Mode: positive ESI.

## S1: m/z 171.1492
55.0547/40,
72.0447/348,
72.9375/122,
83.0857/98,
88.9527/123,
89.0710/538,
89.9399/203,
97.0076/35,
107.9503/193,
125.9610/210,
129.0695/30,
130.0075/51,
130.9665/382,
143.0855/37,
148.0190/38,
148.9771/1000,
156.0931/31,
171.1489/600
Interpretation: Tentative composition C9H19N2O+. Some main peaks are unassigned, so the spectrum may be mixed. Retention 3.6 min.

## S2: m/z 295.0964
133.0647/1000 C9H9O+,
149.0597/257 C9H9O2+,
159.8706/36,
165.0548/91 C9H9O3+,
223.0593/59,
232.9279/248,
279.1011/57,
286.3271/43
Interpretation: Tentative composition C18H15O4+. Estimated probability 0.65. Retention 3.6 min.
Structure candidates for C18H14O4 [M+H]+, most likely first: 0.21 (2-oxochromen-7-yl) 4-ethylbenzoate, CCc1ccc(C(=O)Oc2ccc3ccc(=O)oc3c2)cc1 | 0.06 (2-oxochromen-7-yl) 3,5-dimethylbenzoate, Cc1cc(C)cc(C(=O)Oc2ccc3ccc(=O)oc3c2)c1 | 0.04 Cc1ccc(C(=O)Oc2ccc3ccc(=O)oc3c2)c(C)c1 (in silico) | 0.03 (2-oxochromen-7-yl) 3,4-dimethylbenzoate, Cc1ccc(C(=O)Oc2ccc3ccc(=O)oc3c2)cc1C | 0.66 not listed

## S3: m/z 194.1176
58.0656/185 C3H8N+,
71.9522/174,
78.0820/14,
107.0490/26 C7H7O+,
111.9683/92,
112.9666/52,
112.9783/71,
129.9788/25,
130.9889/76,
135.0440/583 C8H7O2+,
136.0475/19,
149.0600/15,
173.8165/13,
194.1173/1000 C11H16NO2+ (precursor)
Interpretation: Likely formula C11H16NO2 ([M]+, ion C11H16NO2+). Estimated probability 0.81. Retention 3.7 min.
Structure candidates for C11H16NO2 [M]+, most likely first: 0.48 (4-carboxyphenyl)methyl-trimethylazanium, C[N+](C)(C)Cc1ccc(C(=O)O)cc1 | 0.03 (3-carboxyphenyl)methyl-trimethylazanium, C[N+](C)(C)Cc1cccc(C(=O)O)c1 | 0.49 not listed

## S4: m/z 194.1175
58.0656/175 C3H8N+,
71.9521/270,
107.0493/27 C7H7O+,
111.9685/100,
112.9666/75,
112.9784/84,
129.9785/29,
130.9794/13,
130.9886/93,
135.0439/609 C8H7O2+,
136.0468/26,
194.1175/1000 C11H16NO2+ (precursor)
Interpretation: Likely formula C11H16NO2 ([M]+, ion C11H16NO2+). Estimated probability 0.81. Retention 3.9 min.
Structure candidates for C11H16NO2 [M]+, most likely first: 0.48 (4-carboxyphenyl)methyl-trimethylazanium, C[N+](C)(C)Cc1ccc(C(=O)O)cc1 | 0.03 (3-carboxyphenyl)methyl-trimethylazanium, C[N+](C)(C)Cc1cccc(C(=O)O)c1 | 0.49 not listed

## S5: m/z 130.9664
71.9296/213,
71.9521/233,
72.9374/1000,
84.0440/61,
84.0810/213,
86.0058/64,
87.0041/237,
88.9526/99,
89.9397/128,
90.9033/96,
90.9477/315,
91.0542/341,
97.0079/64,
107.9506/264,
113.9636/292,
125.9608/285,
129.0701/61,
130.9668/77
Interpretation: Likely inorganic or metal-containing ion. Estimated probability 0.80. Retention 3.9 min.

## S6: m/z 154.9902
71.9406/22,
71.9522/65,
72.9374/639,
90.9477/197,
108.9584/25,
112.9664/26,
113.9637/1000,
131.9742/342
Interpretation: Likely inorganic or metal-containing ion. Estimated probability 0.80. Retention 3.9 min.

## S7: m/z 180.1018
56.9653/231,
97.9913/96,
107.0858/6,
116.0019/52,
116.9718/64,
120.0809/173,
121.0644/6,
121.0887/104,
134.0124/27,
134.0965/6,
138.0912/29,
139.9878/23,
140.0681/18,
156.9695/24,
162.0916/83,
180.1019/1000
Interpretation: Ion formula C10H14NO2+; adduct and structure open. Retention 3.9 min.

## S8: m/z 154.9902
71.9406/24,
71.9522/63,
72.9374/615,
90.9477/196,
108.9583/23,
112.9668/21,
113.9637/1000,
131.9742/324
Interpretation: Likely inorganic or metal-containing ion. Estimated probability 0.80. Retention 4.1 min.

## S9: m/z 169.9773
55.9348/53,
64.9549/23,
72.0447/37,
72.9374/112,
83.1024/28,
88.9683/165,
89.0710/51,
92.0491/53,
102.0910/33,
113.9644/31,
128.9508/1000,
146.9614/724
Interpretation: Likely inorganic or metal-containing ion. Estimated probability 0.80. Retention 4.2 min.

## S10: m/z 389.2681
78.8733/160,
81.0702/146 C6H9+,
82.8892/154,
86.1058/159,
92.1019/169,
95.0853/312 C7H11+,
101.0597/220 C5H9O2+,
159.1173/326 C12H15+,
197.1332/184 C15H17+,
272.2007/765,
290.2115/289,
307.2413/184 C23H31+,
353.2472/709 C24H33O2+,
357.0788/192,
371.2586/920 C24H35O3+,
389.2688/1000 C24H37O4+ (precursor)
Interpretation: Likely formula C24H36O4 ([M+H]+, ion C24H37O4+). Estimated probability 0.79. Retention 4.2 min.
Structure candidates for C24H36O4 [M+H]+, most likely first: 0.22 3,12-Diketocholanic acid, CC(CCC(=O)O)C1CCC2C3CCC4CC(=O)CCC4(C)C3CC(=O)C12C | 0.05 9(11),(5beta)-Cholenic acid-3alpha-ol-12-one, CC(CCC(=O)O)C1CCC2C3CCC4CC(O)CCC4(C)C3=CC(=O)C12C | 0.03 CC12CCC3(CC1=CCC1C2CCC2(C)C1CCC21CCC(O)O1)OCCO3 | 0.03 3,7-Diketocholanic acid, CC(CCC(=O)O)C1CCC2C3C(=O)CC4CC(=O)CCC4(C)C3CCC12C | 0.67 not listed

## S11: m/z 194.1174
58.0655/204 C3H8N+,
71.9521/218,
107.0491/20,
111.9682/76,
112.9667/67,
112.9783/65,
129.9787/23,
130.9279/13,
130.9786/20,
130.9889/116,
133.1009/15,
135.0439/627 C8H7O2+,
136.0473/15,
148.9768/14,
194.1174/1000 C11H16NO2+ (precursor)
Interpretation: Likely formula C11H16NO2 ([M]+, ion C11H16NO2+). Estimated probability 0.81. Retention 4.3 min.
Structure candidates for C11H16NO2 [M]+, most likely first: 0.48 (4-carboxyphenyl)methyl-trimethylazanium, C[N+](C)(C)Cc1ccc(C(=O)O)cc1 | 0.03 (3-carboxyphenyl)methyl-trimethylazanium, C[N+](C)(C)Cc1cccc(C(=O)O)c1 | 0.49 not listed

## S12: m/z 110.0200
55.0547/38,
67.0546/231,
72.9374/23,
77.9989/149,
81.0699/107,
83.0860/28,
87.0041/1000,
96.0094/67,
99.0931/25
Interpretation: Probably not a sample metabolite as such: magnesium adduct ion, MgC2H4N3O+. This scan alone may not settle the call. Estimated probability 0.90. Retention 4.4 min.

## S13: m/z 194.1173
58.0656/162 C3H8N+,
71.9522/258,
107.0491/26 C7H7O+,
111.9682/106,
112.9596/12,
112.9668/75,
112.9782/84,
129.9788/18,
130.9777/25,
130.9890/80,
133.1006/19,
135.0439/599 C8H7O2+,
136.0478/15,
194.1174/1000 C11H16NO2+ (precursor)
Interpretation: Likely formula C11H16NO2 ([M]+, ion C11H16NO2+). Estimated probability 0.81. Retention 4.5 min.
Structure candidates for C11H16NO2 [M]+, most likely first: 0.48 (4-carboxyphenyl)methyl-trimethylazanium, C[N+](C)(C)Cc1ccc(C(=O)O)cc1 | 0.03 (3-carboxyphenyl)methyl-trimethylazanium, C[N+](C)(C)Cc1cccc(C(=O)O)c1 | 0.49 not listed

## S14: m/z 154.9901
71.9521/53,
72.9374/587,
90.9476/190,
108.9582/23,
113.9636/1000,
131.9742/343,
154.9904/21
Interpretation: Likely inorganic or metal-containing ion. Estimated probability 0.80. Retention 4.6 min.

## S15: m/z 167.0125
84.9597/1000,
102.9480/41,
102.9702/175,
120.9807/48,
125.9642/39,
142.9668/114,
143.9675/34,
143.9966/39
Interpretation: Likely inorganic or metal-containing ion. Estimated probability 0.80. Retention 4.7 min.

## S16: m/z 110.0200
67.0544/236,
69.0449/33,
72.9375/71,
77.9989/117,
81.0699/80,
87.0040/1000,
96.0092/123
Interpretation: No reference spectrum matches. Formula: undetermined. Retention 4.7 min.

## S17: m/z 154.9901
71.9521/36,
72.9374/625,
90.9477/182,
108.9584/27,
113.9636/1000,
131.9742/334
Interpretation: Likely inorganic or metal-containing ion. Estimated probability 0.80. Retention 4.8 min.

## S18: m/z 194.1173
58.0655/232 C3H8N+,
70.9419/72,
70.9579/19,
71.9404/57,
71.9521/344,
107.0488/25,
111.9683/258,
112.9665/114,
112.9783/66,
129.9788/110,
130.9664/21,
130.9775/31,
130.9890/72,
135.0439/738 C8H7O2+,
135.1166/30 C10H15+,
136.0472/50,
175.1493/23,
194.1173/1000 C11H16NO2+ (precursor)
Interpretation: Likely formula C11H16NO2 ([M]+, ion C11H16NO2+). Estimated probability 0.73. Retention 5.0 min.
Structure candidates for C11H16NO2 [M]+, most likely first: 0.53 (4-carboxyphenyl)methyl-trimethylazanium, C[N+](C)(C)Cc1ccc(C(=O)O)cc1 | 0.47 not listed

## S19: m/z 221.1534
81.0700/93 C6H9+,
93.0699/243 C7H9+,
95.0854/100 C7H11+,
105.0699/215 C8H9+,
107.0854/433 C8H11+,
113.9636/67,
119.0856/181 C9H11+,
121.1012/68 C9H13+,
133.1013/98 C10H13+,
138.9590/250,
156.9696/625,
161.1323/1000 C12H17+,
162.1272/73,
175.1482/242 C13H19+,
185.1323/205 C14H17+,
203.1433/242 C14H19O+,
205.1211/90,
221.1532/460 C14H21O2+ (precursor)
Interpretation: Likely formula C14H20O2 ([M+H]+, ion C14H21O2+). Estimated probability 0.90. Retention 5.0 min.
Structure candidates for C14H20O2 [M+H]+, most likely first: 0.10 C=C1CCCC2(C)CC3OC(=O)CC3CC12 | 0.90 not listed

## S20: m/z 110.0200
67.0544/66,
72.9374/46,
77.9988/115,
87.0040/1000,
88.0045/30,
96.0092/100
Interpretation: Probably not a sample metabolite as such: magnesium adduct ion, MgC2H4N3O+. This scan alone may not settle the call. Estimated probability 0.90. Retention 5.0 min.

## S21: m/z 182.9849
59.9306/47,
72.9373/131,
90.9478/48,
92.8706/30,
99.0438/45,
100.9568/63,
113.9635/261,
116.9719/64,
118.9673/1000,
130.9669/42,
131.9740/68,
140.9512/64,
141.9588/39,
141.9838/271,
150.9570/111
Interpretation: Likely inorganic or metal-containing ion. Estimated probability 0.80. Retention 5.1 min.

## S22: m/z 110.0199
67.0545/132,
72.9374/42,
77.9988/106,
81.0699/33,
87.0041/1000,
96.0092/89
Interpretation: Probably not a sample metabolite as such: magnesium adduct ion, MgC2H4N3O+. This scan alone may not settle the call. Estimated probability 0.90. Retention 5.2 min.

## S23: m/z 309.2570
71.0358/40,
81.0699/49 C6H9+,
95.0852/59 C7H11+,
107.0855/51 C8H11+,
131.0849/43 C10H11+,
145.1013/200 C11H13+,
147.1159/90 C11H15+,
149.1327/42 C11H17+,
159.1170/51 C12H15+,
161.1325/62 C12H17+,
175.1480/43 C13H19+,
187.1486/42 C14H19+,
199.1479/77 C15H19+,
201.1634/70 C15H21+,
209.8725/37,
213.1630/68 C16H21+,
309.2575/1000 C23H33+ (precursor)
Interpretation: Ion formula C23H33+; adduct and structure open. This scan alone may not settle the call. Estimated probability 0.94. Retention 5.2 min.

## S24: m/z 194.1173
58.0656/268 C3H8N+,
70.9420/52,
71.9406/44,
71.9521/270,
107.0490/23,
111.9684/238,
112.9667/157,
112.9783/88,
119.0857/25,
129.9789/93,
130.9672/20,
130.9774/53,
130.9890/106,
133.1010/22,
135.0440/693 C8H7O2+,
135.1166/74 C10H15+,
148.9768/52,
194.1175/1000 C11H16NO2+ (precursor)
Interpretation: Likely formula C11H16NO2 ([M]+, ion C11H16NO2+). Estimated probability 0.73. Retention 5.2 min.
Structure candidates for C11H16NO2 [M]+, most likely first: 0.53 (4-carboxyphenyl)methyl-trimethylazanium, C[N+](C)(C)Cc1ccc(C(=O)O)cc1 | 0.47 not listed

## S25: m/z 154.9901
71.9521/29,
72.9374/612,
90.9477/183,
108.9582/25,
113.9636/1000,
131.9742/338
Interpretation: Likely inorganic or metal-containing ion. Estimated probability 0.80. Retention 5.3 min.

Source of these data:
Source: Rattus
Instrument: Q Exactive
Preparation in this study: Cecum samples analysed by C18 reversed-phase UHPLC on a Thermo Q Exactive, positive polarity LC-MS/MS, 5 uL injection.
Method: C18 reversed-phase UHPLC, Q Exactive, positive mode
Material: cecum
Dataset: SEED - Rat Cecum
Tags: SEED, CMI, rat, cecum
Repository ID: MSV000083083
